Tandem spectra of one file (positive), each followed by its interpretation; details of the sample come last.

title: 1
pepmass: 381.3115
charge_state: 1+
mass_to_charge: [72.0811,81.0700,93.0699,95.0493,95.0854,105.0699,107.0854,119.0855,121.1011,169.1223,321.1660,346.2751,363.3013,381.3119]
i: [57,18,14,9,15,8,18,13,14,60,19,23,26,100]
Likely formula C22H40N2O3 ([M+H]+, ion C22H41N2O3+). This scan alone may not settle the call. (p = 0.85). It comes off at 4.8 min.
Fragment ions: 381.3119 C22H41N2O3+ (precursor) | 363.3013 C22H39N2O2+ | 169.1223 C10H17O2+ | 121.1011 C9H13+ | 119.0855 C9H11+ | 107.0854 C8H11+ | 105.0699 C8H9+ | 95.0854 C7H11+ | 95.0493 C6H7O+ | 93.0699 C7H9+ | 81.0700 C6H9+ | 72.0811 C4H10N+

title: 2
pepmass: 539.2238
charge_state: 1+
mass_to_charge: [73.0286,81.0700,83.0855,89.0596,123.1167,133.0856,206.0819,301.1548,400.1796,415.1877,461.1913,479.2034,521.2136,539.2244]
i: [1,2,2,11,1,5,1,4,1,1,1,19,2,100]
Ion formula probably C28H36NaO9+. (p = 0.82). It comes off at 4.6 min.
Fragment ions: 539.2244 C28H36NaO9+ (precursor) | 521.2136 C28H34NaO8+ | 479.2034 C26H32NaO7+ | 415.1877 C25H28NaO4+ | 123.1167 C9H15+ | 89.0596 C4H9O2+ | 83.0855 C6H11+ | 81.0700 C6H9+ | 73.0286 C3H5O2+

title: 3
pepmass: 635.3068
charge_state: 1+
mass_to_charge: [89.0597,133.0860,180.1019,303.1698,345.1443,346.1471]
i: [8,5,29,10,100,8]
Likely formula C34H42N4O8 ([M+H]+, ion C34H43N4O8+). (p = 0.86). It comes off at 4.8 min.
Fragment ions: 345.1443 C18H21N2O5+ | 303.1698 C17H23N2O3+ | 180.1019 C10H14NO2+

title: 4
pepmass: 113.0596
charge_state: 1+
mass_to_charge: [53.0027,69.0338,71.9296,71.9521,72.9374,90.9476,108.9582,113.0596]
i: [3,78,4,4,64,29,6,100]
Tentatively (Hydroxyethyl)methacrylate, C=C(C)C(=O)OCCO (C6H10O3, [M+H-H2O]+). It comes off at 4.9 min.

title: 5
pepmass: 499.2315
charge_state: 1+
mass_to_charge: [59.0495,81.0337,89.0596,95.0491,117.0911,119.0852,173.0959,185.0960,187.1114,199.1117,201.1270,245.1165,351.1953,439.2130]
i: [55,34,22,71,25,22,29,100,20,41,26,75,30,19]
Likely formula C28H34O8 ([M+H]+, ion C28H35O8+). (p = 0.73). It comes off at 4.6 min.
Fragment ions: 351.1953 C23H27O3+ | 245.1165 C15H17O3+ | 201.1270 C14H17O+ | 199.1117 C14H15O+ | 187.1114 C13H15O+ | 185.0960 C13H13O+ | 173.0959 C12H13O+ | 119.0852 C9H11+ | 117.0911 C6H13O2+ | 95.0491 C6H7O+ | 81.0337 C5H5O+ | 59.0495 C3H7O+

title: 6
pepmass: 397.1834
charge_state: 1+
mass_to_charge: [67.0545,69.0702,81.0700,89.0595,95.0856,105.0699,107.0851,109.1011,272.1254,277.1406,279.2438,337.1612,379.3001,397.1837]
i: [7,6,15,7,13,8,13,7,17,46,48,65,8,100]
Ion formula probably C18H30NaO8+. This scan alone may not settle the call. (p = 0.64). It comes off at 4.9 min.
Fragment ions: 397.1837 C18H30NaO8+ (precursor) | 337.1612 C16H26NaO6+ | 277.1406 C14H22NaO4+ | 272.1254 C13H20O6+• | 109.1011 C8H13+ | 107.0851 C8H11+ | 105.0699 C8H9+ | 95.0856 C7H11+ | 89.0595 C4H9O2+ | 81.0700 C6H9+ | 69.0702 C5H9+ | 67.0545 C5H7+

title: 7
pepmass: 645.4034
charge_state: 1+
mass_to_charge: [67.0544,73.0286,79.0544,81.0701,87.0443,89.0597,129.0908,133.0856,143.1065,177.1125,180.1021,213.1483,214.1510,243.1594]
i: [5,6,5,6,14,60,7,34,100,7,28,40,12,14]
Tentatively CCCCCC(=O)OCCOCCOCCOCCOCCOCCOCCOCCOCCOCCOCCOCCO (C30H60O14, [M+H]+). (p = 0.55). It comes off at 4.6 min.
Fragment ions: 243.1594 C13H23O4+ | 213.1483 C12H21O3+ | 177.1125 C8H17O4+ | 143.1065 C8H15O2+ | 129.0908 C7H13O2+ | 89.0597 C4H9O2+ | 87.0443 C4H7O2+ | 81.0701 C6H9+ | 79.0544 C6H7+ | 73.0286 C3H5O2+ | 67.0544 C5H7+
Chance of each structure for C30H60O14 [M+H]+: CCCCCC(=O)OCCOCCOCCOCCOCCOCCOCCOCCOCCOCCOCCOCCO: 55% | something else: 45%

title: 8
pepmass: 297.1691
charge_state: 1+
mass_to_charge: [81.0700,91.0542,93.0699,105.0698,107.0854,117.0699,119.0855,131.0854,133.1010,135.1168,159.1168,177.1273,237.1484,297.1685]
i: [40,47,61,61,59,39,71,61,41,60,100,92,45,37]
Ion formula probably C16H25O5+. This spectrum alone may not be enough to confirm it. (p = 0.56). It comes off at 4.7 min.
Fragment ions: 297.1685 C16H25O5+ (precursor) | 237.1484 C14H21O3+ | 177.1273 C12H17O+ | 159.1168 C12H15+ | 135.1168 C10H15+ | 131.0854 C10H11+ | 119.0855 C9H11+ | 117.0699 C9H9+ | 107.0854 C8H11+ | 105.0698 C8H9+ | 93.0699 C7H9+ | 91.0542 C7H7+ | 81.0700 C6H9+

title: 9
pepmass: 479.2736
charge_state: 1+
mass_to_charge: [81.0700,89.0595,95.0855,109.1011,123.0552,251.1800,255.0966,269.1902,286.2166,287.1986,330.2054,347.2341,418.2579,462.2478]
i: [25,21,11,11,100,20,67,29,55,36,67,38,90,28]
Ion formula probably C25H39N2O7+. (p = 0.88). It comes off at 4.7 min.
Fragment ions: 462.2478 C25H36NO7+ | 418.2579 C24H36NO5+ | 330.2054 C20H28NO3+ | 286.2166 C19H28NO+ | 269.1902 C19H25O+ | 255.0966 C11H15N2O5+ | 251.1800 C19H23+ | 123.0552 C6H7N2O+ | 109.1011 C8H13+ | 95.0855 C7H11+ | 81.0700 C6H9+

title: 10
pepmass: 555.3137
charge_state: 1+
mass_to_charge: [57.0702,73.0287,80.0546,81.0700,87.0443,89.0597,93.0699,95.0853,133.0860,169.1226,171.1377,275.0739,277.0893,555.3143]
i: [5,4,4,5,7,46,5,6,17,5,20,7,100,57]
Likely formula C27H48O10 ([M+Na]+, ion C27H48NaO10+). This scan alone may not settle the call. (p = 0.75). It comes off at 4.9 min.
Fragment ions: 555.3143 C27H48NaO10+ (precursor) | 277.0893 C9H18NaO8+ | 275.0739 C9H16NaO8+ | 171.1377 C10H19O2+ | 169.1226 C10H17O2+ | 95.0853 C7H11+ | 93.0699 C7H9+ | 89.0597 C4H9O2+ | 87.0443 C4H7O2+ | 81.0700 C6H9+ | 73.0287 C3H5O2+ | 57.0702 C4H9+

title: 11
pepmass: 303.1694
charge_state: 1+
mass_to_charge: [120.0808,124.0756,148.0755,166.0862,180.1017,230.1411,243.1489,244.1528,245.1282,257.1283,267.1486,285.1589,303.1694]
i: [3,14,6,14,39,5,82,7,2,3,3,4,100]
Tentatively CCC1=C(C)C(=O)NC1=Cc1[nH]c(C)c(CCC(=O)O)c1C or a related isomer (C17H22N2O3, [M+H]+). (p = 0.51). It comes off at 4.6 min.
Fragment ions: 303.1694 C17H23N2O3+ (precursor) | 285.1589 C17H21N2O2+ | 243.1489 C15H19N2O+ | 180.1017 C10H14NO2+ | 166.0862 C9H12NO2+ | 148.0755 C9H10NO+ | 124.0756 C7H10NO+
Chance of each structure for C17H22N2O3 [M+H]+: CCC1=C(C)C(=O)NC1=Cc1[nH]c(C)c(CCC(=O)O)c1C: 36% | CCC1=C(CC)C(=Cc2[nH]cc(CCC(=O)O)c2C)NC1=O: 3% | something else: 61%

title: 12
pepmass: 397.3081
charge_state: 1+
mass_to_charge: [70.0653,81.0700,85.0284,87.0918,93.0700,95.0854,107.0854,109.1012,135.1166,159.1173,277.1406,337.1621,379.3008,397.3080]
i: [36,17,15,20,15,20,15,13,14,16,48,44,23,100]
Fragments with one fitting formula: 159.1173 C12H15+, 135.1166 C10H15+, 109.1012 C8H13+, 107.0854 C8H11+, 95.0854 C7H11+, 93.0700 C7H9+, 87.0918 C4H11N2+, 85.0284 C4H5O2+, 81.0700 C6H9+, 70.0653 C4H8N+. Often a marker: 70.0653 (proline immonium); isomers are possible. It comes off at 4.8 min.

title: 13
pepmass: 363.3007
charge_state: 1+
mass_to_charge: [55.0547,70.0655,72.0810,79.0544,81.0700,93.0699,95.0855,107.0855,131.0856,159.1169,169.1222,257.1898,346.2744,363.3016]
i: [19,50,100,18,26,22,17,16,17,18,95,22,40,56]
Ion formula probably C22H39N2O2+. (p = 0.76). It comes off at 4.8 min.
Fragment ions: 363.3016 C22H39N2O2+ (precursor) | 346.2744 C22H36NO2+ | 169.1222 C10H17O2+ | 159.1169 C12H15+ | 131.0856 C10H11+ | 107.0855 C8H11+ | 95.0855 C7H11+ | 93.0699 C7H9+ | 81.0700 C6H9+ | 79.0544 C6H7+ | 72.0810 C4H10N+ | 70.0655 C4H8N+ | 55.0547 C4H7+

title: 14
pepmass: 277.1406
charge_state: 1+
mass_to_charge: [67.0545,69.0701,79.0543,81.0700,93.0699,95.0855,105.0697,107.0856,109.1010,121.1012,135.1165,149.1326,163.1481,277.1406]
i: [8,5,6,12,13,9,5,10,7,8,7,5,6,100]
Likely formula C14H22O4 ([M+Na]+, ion C14H22NaO4+). (p = 0.89). It comes off at 4.8 min.
Fragment ions: 277.1406 C14H22NaO4+ (precursor) | 163.1481 C12H19+ | 149.1326 C11H17+ | 135.1165 C10H15+ | 121.1012 C9H13+ | 109.1010 C8H13+ | 107.0856 C8H11+ | 105.0697 C8H9+ | 95.0855 C7H11+ | 93.0699 C7H9+ | 81.0700 C6H9+ | 79.0543 C6H7+ | 69.0701 C5H9+ | 67.0545 C5H7+

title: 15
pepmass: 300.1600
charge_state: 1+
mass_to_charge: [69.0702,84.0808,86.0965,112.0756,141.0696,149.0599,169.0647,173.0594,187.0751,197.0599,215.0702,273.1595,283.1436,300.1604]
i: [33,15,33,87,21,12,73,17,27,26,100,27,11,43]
Tentatively O=C(C=CC=CC=Cc1ccc(O)c(O)c1)N1CCCCC1 (C18H21NO3, [M+H]+). (p = 0.53). It comes off at 4.6 min.
Fragment ions: 300.1604 C18H22NO3+ (precursor) | 215.0702 C13H11O3+ | 197.0599 C13H9O2+ | 187.0751 C12H11O2+ | 173.0594 C11H9O2+ | 169.0647 C12H9O+ | 149.0599 C9H9O2+ | 141.0696 C11H9+ | 112.0756 C6H10NO+ | 86.0965 C5H12N+ | 84.0808 C5H10N+ | 69.0702 C5H9+
Chance of each structure for C18H21NO3 [M+H]+: O=C(C=CC=CC=Cc1ccc(O)c(O)c1)N1CCCCC1: 53% | something else: 47%

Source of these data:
Species: Homo sapiens
Acquired on: Q Exactive
Sample metadata: treatment: baseline (normal sleep); extract: ethanol-water (9:1); method: C18 reverse phase, positive mode, Q Exactive; material: stool; time: visit 1
Dataset: ONR Primary - Stool
